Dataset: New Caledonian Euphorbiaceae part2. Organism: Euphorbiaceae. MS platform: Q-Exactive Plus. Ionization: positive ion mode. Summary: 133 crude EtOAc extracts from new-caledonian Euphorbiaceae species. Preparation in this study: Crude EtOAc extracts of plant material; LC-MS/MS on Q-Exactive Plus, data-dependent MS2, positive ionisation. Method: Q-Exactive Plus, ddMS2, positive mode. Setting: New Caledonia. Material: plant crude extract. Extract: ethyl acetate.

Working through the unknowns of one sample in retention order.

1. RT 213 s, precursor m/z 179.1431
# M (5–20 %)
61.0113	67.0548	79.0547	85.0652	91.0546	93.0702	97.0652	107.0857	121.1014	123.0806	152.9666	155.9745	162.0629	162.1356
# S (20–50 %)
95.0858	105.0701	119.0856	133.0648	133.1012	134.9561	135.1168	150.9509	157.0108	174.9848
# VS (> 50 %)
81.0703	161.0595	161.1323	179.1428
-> Fragments with one fitting formula: 161.1323 C12H17+, 135.1168 C10H15+, 133.1012 C10H13+, 123.0806 C8H11O+, 119.0856 C9H11+, 107.0857 C8H11+, 105.0701 C8H9+, 97.0652 C6H9O+, 95.0858 C7H11+, 93.0702 C7H9+, 91.0546 C7H7+, 85.0652 C5H9O+, 81.0703 C6H9+, 79.0547 C6H7+, 67.0548 C5H7+. Formula: undetermined. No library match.

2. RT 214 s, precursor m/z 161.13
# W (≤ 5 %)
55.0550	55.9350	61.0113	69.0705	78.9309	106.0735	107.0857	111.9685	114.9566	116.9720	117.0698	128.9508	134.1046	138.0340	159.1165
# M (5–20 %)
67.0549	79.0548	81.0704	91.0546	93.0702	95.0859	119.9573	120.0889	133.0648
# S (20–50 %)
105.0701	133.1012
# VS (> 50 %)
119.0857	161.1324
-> Fragments with one fitting formula: 95.0859 C7H11+, 81.0704 C6H9+, 69.0705 C5H9+. Formula: undetermined. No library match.

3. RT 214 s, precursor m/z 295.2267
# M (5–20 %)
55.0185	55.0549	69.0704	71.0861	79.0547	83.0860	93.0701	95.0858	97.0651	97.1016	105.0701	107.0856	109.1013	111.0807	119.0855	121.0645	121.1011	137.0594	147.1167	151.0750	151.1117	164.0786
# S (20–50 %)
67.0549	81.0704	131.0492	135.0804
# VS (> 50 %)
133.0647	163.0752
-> Fragments with one fitting formula: 151.1117 C10H15O+, 147.1167 C11H15+, 135.0804 C9H11O+, 121.0645 C8H9O+, 119.0855 C9H11+, 111.0807 C7H11O+, 109.1013 C8H13+, 107.0856 C8H11+, 105.0701 C8H9+, 97.1016 C7H13+, 97.0651 C6H9O+, 95.0858 C7H11+, 93.0701 C7H9+, 83.0860 C6H11+, 81.0704 C6H9+, 79.0547 C6H7+, 71.0861 C5H11+, 69.0704 C5H9+, 67.0549 C5H7+. Formula: undetermined. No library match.

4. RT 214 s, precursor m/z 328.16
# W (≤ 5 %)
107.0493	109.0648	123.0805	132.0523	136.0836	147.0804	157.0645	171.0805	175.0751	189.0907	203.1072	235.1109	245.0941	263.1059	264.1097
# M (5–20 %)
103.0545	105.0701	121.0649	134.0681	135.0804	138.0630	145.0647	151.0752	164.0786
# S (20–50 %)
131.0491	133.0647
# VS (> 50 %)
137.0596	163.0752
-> Fragments with one fitting formula: 121.0649 C8H9O+, 105.0701 C8H9+, 103.0545 C8H7+. Formula: undetermined. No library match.

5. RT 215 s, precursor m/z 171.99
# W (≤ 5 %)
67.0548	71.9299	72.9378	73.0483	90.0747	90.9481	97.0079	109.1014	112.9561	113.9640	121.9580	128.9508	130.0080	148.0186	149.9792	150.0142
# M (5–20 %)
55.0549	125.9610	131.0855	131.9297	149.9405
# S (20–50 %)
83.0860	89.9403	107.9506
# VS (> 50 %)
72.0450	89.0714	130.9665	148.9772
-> Likely inorganic or metal-containing ion. Confidence 0.80.

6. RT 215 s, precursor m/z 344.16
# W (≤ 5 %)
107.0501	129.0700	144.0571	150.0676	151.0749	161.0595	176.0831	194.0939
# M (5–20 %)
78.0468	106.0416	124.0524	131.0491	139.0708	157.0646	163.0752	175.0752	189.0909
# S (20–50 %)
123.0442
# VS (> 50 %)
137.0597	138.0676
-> Fragments with one fitting formula: 157.0646 C11H9O+, 123.0442 C7H7O2+. Formula: undetermined. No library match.

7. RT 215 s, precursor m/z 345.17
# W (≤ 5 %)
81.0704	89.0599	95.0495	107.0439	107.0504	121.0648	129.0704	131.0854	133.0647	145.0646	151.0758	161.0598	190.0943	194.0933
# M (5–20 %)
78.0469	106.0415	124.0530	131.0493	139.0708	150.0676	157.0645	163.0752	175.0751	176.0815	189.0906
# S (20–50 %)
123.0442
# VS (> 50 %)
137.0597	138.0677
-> Fragments with one fitting formula: 123.0442 C7H7O2+. Formula: undetermined. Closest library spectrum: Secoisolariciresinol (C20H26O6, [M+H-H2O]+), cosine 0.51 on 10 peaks; too weak to name it.

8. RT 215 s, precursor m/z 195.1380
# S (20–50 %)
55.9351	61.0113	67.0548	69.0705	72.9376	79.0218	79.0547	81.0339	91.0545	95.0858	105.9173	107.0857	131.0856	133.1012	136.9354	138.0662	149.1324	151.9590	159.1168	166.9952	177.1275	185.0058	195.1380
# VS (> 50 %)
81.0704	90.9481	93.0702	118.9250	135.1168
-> Fragments with one fitting formula: 149.1324 C11H17+, 138.0662 C6H8N3O+, 135.1168 C10H15+, 133.1012 C10H13+, 107.0857 C8H11+, 95.0858 C7H11+, 93.0702 C7H9+, 91.0545 C7H7+, 81.0704 C6H9+, 81.0339 C5H5O+, 79.0547 C6H7+, 69.0705 C5H9+, 67.0548 C5H7+. Often a marker: 91.0545 (benzyl or tropylium); isomers are possible. Formula: undetermined. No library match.
